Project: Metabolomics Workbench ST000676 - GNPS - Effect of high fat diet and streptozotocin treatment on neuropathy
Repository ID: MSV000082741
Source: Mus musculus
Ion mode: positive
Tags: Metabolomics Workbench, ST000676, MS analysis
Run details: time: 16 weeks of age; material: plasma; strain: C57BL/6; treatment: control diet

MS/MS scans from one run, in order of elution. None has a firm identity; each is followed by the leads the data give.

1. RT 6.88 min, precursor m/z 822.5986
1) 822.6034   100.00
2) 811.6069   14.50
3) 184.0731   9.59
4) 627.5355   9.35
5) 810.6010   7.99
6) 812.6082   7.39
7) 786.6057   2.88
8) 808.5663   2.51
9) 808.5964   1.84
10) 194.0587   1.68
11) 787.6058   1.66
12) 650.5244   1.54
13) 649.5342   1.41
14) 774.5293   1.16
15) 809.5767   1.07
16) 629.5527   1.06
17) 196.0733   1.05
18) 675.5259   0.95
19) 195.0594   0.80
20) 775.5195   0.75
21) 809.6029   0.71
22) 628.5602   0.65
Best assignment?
Tentative composition C47H85NO8P+.

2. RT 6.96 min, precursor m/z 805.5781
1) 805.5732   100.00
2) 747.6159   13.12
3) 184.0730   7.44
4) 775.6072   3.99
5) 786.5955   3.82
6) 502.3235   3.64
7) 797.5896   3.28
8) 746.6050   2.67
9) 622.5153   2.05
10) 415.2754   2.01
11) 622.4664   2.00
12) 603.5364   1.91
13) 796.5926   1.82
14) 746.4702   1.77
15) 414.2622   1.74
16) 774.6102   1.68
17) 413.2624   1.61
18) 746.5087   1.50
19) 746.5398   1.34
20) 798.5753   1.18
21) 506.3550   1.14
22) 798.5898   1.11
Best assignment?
Tentative composition C43H83NO10P+. The selected precursor is its M+1 isotope peak.

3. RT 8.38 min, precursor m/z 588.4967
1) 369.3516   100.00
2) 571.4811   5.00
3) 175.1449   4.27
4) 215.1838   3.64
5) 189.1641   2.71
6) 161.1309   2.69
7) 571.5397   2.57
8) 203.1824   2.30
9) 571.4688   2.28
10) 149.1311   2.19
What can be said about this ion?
Tentatively CC(C)CCCC(C)C1CCC2C3CC=C4CC(OC(=O)CCCCCCCCC(=O)O)CCC4(C)C3CCC12C or a related isomer (C37H62O4, [M+NH4]+). Class: Steroids and steroid derivatives.
Annotated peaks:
m/z 369.3516 C27H45+
Ranked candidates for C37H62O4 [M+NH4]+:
CC(C)CCCC(C)C1CCC2C3CC=C4CC(OC(=O)CCCCCCCCC(=O)O)CCC4(C)C3CCC12C, p=42%
COCC(=O)CC(CC(C)C)C(=O)OC1CCC2(C)C(=CCC3C2CCC2(C)C(C(C)CCCC(C)C)CCC32)C1, p=7%
CCC(C)C(=O)OCCCCC(=O)OC1CCC2(C)C(=CCC3C2CCC2(C)C(C(C)CCCC(C)C)CCC32)C1, p=4%
CCCCCCOC(=O)CCC(=O)OC1CCC2(C)C(=CCC3C2CCC2(C)C(C(C)CCCC(C)C)CCC32)C1, p=4%
something else, p=43%
